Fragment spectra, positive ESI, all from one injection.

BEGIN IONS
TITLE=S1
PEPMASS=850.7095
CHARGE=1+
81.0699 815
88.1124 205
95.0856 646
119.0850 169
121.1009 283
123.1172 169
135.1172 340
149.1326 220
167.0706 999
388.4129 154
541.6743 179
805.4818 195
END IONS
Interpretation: Fragments with one fitting formula: 135.1172 C10H15+, 95.0856 C7H11+, 81.0699 C6H9+.

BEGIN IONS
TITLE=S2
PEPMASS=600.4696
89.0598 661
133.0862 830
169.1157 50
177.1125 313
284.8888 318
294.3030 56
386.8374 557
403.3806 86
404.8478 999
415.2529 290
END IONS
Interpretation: Likely Polidocanol, CCCCCCCCCCCCOCCOCCOCCOCCOCCOCCOCCOCCOCCO or a close isomer (C30H62O10, [M+NH4]+). Estimated probability 0.88.
Structure candidates for C30H62O10 [M+NH4]+, most likely first: Polidocanol, CCCCCCCCCCCCOCCOCCOCCOCCOCCOCCOCCOCCOCCO 88% | not listed 12%

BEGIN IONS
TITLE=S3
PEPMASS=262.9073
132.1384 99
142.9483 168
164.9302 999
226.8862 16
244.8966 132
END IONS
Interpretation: Reads as inorganic or metal-containing ion. Estimated probability 0.80.

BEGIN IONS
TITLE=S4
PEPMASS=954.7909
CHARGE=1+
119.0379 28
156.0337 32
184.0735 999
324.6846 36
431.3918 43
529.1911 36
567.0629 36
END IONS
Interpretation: Likely formula C56H108NO8P ([M+H]+, ion C56H109NO8P+). Class: Glycerophospholipids. Estimated probability 0.80.

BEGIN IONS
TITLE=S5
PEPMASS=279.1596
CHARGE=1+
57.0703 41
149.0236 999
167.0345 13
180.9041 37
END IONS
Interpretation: Likely formula C16H22O4 ([M+H]+, ion C16H23O4+). Class: Benzene and substituted derivatives. Estimated probability 0.77.
Structure candidates for C16H22O4 [M+H]+, most likely first: Dibutyl phthalate, CCCCOC(=O)c1ccccc1C(=O)OCCCC 30% | Diisobutyl phthalate, CC(C)COC(=O)c1ccccc1C(=O)OCC(C)C 10% | Octyl hydrogen phthalate, CCCCCCCCOC(=O)c1ccccc1C(=O)O 8% | not listed 52%

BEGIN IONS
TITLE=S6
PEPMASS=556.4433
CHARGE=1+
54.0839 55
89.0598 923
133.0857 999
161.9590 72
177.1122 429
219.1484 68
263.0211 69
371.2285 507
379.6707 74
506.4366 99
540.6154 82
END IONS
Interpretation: Peaks explained: 371.2285 C16H35O9+, 177.1122 C8H17O4+, 133.0857 C6H13O3+, 89.0598 C4H9O2+. Likely Octaethylene glycol monododecyl ether, CCCCCCCCCCCCOCCOCCOCCOCCOCCOCCOCCOCCO or a close isomer (C28H58O9, [M+NH4]+). Class: Organooxygen compounds. Estimated probability 0.74.
Structure candidates for C28H58O9 [M+NH4]+, most likely first: Octaethylene glycol monododecyl ether, CCCCCCCCCCCCOCCOCCOCCOCCOCCOCCOCCOCCO 74% | not listed 26%

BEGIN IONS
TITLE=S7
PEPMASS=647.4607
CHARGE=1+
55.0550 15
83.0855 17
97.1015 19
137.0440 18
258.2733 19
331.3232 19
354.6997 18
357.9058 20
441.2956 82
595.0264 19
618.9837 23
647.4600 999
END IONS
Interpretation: Best ion formula, uncertain: C42H64O3P+. A better scan would help confirm this.

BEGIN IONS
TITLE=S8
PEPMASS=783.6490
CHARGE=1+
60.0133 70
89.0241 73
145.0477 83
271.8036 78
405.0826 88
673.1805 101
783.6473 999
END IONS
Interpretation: The ion is C48H88NaO6+. Another ion of the same compound would help confirm this.

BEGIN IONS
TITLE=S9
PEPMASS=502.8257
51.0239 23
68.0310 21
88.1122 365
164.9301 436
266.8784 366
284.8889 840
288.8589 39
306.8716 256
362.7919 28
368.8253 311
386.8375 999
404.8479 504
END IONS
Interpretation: Reads as inorganic or metal-containing ion. Estimated probability 0.80.

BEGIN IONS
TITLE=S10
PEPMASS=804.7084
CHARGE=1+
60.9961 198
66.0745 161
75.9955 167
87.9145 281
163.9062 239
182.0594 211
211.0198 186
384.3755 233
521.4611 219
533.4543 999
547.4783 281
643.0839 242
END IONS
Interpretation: The ion is C50H94NO6+.

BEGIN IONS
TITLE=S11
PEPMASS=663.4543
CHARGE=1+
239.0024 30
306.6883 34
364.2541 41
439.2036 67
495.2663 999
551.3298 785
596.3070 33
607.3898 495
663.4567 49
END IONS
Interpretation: Assigned ions: 607.3898 C38H56O4P+, 551.3298 C34H48O4P+, 495.2663 C30H40O4P+. [M+H]+ of C42H63O4P, probably Tris(2,4-di-tert-butylphenyl)phosphate, CC(C)(C)c1ccc(OP(=O)(Oc2ccc(C(C)(C)C)cc2C(C)(C)C)Oc2ccc(C(C)(C)C)cc2C(C)(C)C)c(C(C)(C)C)c1. Class: Organic phosphoric acids and derivatives. Estimated probability 0.80.
Structure candidates for C42H63O4P [M+H]+, most likely first: Tris(2,4-di-tert-butylphenyl)phosphate, CC(C)(C)c1ccc(OP(=O)(Oc2ccc(C(C)(C)C)cc2C(C)(C)C)Oc2ccc(C(C)(C)C)cc2C(C)(C)C)c(C(C)(C)C)c1 80% | tris(3,5-ditert-butylphenyl) phosphate, CC(C)(C)c1cc(OP(=O)(Oc2cc(C(C)(C)C)cc(C(C)(C)C)c2)Oc2cc(C(C)(C)C)cc(C(C)(C)C)c2)cc(C(C)(C)C)c1 4% | not listed 16%

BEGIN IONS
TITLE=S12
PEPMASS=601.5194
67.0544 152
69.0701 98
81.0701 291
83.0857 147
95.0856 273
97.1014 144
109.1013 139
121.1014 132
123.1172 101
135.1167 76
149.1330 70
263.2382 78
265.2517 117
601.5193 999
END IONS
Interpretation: Likely formula C39H70O5 ([M+H-H2O]+, ion C39H69O4+). Class: Glycerolipids. Estimated probability 0.88.

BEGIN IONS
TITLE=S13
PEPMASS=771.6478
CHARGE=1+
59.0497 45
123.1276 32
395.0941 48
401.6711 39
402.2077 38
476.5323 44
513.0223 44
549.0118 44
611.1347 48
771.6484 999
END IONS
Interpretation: The ion is C47H88NaO6+. Another ion of the same compound would help confirm this.

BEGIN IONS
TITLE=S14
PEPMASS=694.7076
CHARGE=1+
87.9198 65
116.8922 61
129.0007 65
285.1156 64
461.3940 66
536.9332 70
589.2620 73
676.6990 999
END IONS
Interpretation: Probably Cer 45:0;O2, C45H91NO3, as [M+H]+. Estimated probability 0.73.

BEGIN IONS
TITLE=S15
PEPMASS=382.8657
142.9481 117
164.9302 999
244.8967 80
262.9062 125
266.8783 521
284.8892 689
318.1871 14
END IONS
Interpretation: Reads as inorganic or metal-containing ion. Estimated probability 0.80.

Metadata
Organism: Homo sapiens
Acquired on: Thermo Q Exactive Orbitrap
Extract: butanol-methanol 1:1
Genotype: wild type control
Strain: 22Rv1
Material: prostate cancer cells
Sample metadata: chromatography: Reversed phase; Acquity CSH C18 (100 x 2.1mm, 1.7um); condition: 22rv1_CTL
Dataset: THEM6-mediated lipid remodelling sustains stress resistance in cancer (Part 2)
